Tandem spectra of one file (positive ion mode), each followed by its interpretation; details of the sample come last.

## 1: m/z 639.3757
194.1168:32 | 301.1538:49 (C17H21N2O3+) | 315.1691:62 (C18H23N2O3+) | 343.1640:53 (C19H23N2O4+) | 357.1799:154 (C20H25N2O4+) | 358.1876:373 (C20H26N2O4+•) | 482.2632:1000 (C27H36N3O5+ (loss of C8H15NO2)) | 483.2695:53 |
498.2937:29 | 607.3466:319 (C34H47N4O6+ (loss of CH4O))
Call: Best ion formula, uncertain: C35H51N4O7+. This ion alone may not settle the call. Estimated probability 0.67. RT = 7.3 min

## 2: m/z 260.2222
70.0647:36 | 88.0752:671 (C4H10NO+ (loss of C10H20O2)) | 106.0858:1000 (C4H12NO2+ (*N(CCO)CCO)) | 107.0890:28 | 199.1688:489 (C12H23O2+ (loss of C2H7NO)) | 200.1722:41 | 242.2108:49 (C14H28NO2+ (loss of H2O)) | 260.2216:250 (C14H30NO3+ precursor)
Call: [M+H]+ of C14H29NO3, probably N,N-bis(2-hydroxyethyl)decanamide, CCCCCCCCCC(=O)N(CCO)CCO. Estimated probability 0.77. RT = 7.3 min.
Structure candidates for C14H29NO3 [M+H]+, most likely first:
  0.77 N,N-bis(2-hydroxyethyl)decanamide, CCCCCCCCCC(=O)N(CCO)CCO
  0.23 none of these

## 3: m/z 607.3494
357.1797:392 (C20H25N2O4+) | 358.1873:1000 (C20H26N2O4+•) | 359.1890:34 | 482.2631:293 (C27H36N3O5+ (loss of C7H11NO)) | 483.2709:126 | 484.2788:22 | 607.3477:165 (C34H47N4O6+ precursor)
Call: Best ion formula, uncertain: C34H47N4O6+. Estimated probability 0.69. RT = 7.3 min.
Structure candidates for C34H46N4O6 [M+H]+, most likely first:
  0.14 CCC1=C(C)C(Cc2[nH]c(C=C3N=C(CC4NC(=O)C(C)C4CC)C(C)=C3CCC(=O)O)c(CCC(=O)OC)c2C)NC1=O (in silico)
  0.03 CCC1=C(C)C(Cc2[nH]c(C=C3N=C(CC4NC(=O)C(C)C4CC)C(C)=C3CCC(=O)OC)c(CCC(=O)O)c2C)NC1=O (in silico)
  0.83 none of these

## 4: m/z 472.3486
73.0643:47 (C4H9O+) | 85.1007:413 (C6H13+) | 89.0592:1000 (C4H9O2+) | 107.0694:79 (C4H11O3+) | 117.0904:75 (C6H13O2+) | 129.1267:118 (C8H17O+) | 133.0854:753 (C6H13O3+) | 173.1533:153 (C10H21O2+) |
177.1113:224 (C8H17O4+) | 217.1785:53 (C12H25O3+)
Call: [M+NH4]+ of C22H46O9; best candidate, uncertain: CCCCCCOCCOCCOCCOCCOCCOCCOCCOCCO. Estimated probability 0.59. RT = 7.3 min.
Structure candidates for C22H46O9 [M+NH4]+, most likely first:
  0.59 CCCCCCOCCOCCOCCOCCOCCOCCOCCOCCO
  0.08 CCC(C)CCOCCOCCOCCOCCOCCOCCOCCOCCO
  0.33 none of these

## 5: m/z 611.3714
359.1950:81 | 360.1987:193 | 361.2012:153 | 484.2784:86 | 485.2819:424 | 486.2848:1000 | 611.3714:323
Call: Best ion formula, uncertain: C34H49N4O6+. The selected precursor is its M+2 isotope peak. Estimated probability 0.61. RT = 7.4 min

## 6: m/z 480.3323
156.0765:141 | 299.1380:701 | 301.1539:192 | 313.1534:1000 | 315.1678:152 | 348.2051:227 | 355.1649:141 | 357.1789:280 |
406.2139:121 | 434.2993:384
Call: Composition C27H46NO6+; not identified further. This scan alone may not settle the call. RT = 7.4 min

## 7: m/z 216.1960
62.0597:625 (C2H8NO+ (loss of C10H18O)) | 71.0851:81 (C5H11+ (loss of C7H15NO2)) | 81.0694:54 (C6H9+ (loss of C6H17NO2)) | 85.1007:65 (C6H13+ (loss of C6H13NO2)) | 95.0850:85 (C7H11+ (loss of C5H15NO2)) | 155.1425:187 (C10H19O+ (loss of C2H7NO)) | 198.1857:125 | 198.2212:1000 |
199.1688:451 (C12H23O2+ (loss of NH3)) | 216.1956:339 (C12H26NO2+ precursor)
Call: Likely formula C12H25NO2 ([M+H]+, ion C12H26NO2+). Estimated probability 0.94. RT = 7.5 min.
Structure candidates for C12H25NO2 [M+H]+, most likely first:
  0.44 NAE 10:0, CCCCCCCCCC(=O)NCCO
  0.08 2-aminoethyl decanoate, CCCCCCCCCC(=O)OCCN
  0.48 none of these

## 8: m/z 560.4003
69.0698:38 | 85.1006:410 (C6H13+) | 87.0434:82 (C4H7O2+) | 89.0591:1000 (C4H9O2+) | 107.0695:83 (C4H11O3+) | 117.0904:105 (C6H13O2+) | 129.1264:94 (C8H17O+) | 133.0853:703 (C6H13O3+) |
173.1529:123 (C10H21O2+) | 177.1112:177 (C8H17O4+)
Call: [M+NH4]+ of C26H54O11; best candidate, uncertain: CCCCCCOCCOCCOCCOCCOCCOCCOCCOCCOCCOCCO. Estimated probability 0.52. RT = 7.5 min.
Structure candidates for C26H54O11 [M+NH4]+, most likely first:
  0.52 CCCCCCOCCOCCOCCOCCOCCOCCOCCOCCOCCOCCO
  0.03 CCC(C)CCOCCOCCOCCOCCOCCOCCOCCOCCOCCOCCO (in silico)
  0.45 none of these

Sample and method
Source given for the study: environmental samples
Mass spectrometer: LTQ Orbitrap Elite
Sample metadata: extract: PPL solid-phase extraction; setting: river water (Tijuana River); method: LC-MS/MS positive mode, LTQ Orbitrap Elite; material: seawater or river water; latitude and longitude as deposited: 32.55 N, 117.08 W; site: Tijuana River
Title: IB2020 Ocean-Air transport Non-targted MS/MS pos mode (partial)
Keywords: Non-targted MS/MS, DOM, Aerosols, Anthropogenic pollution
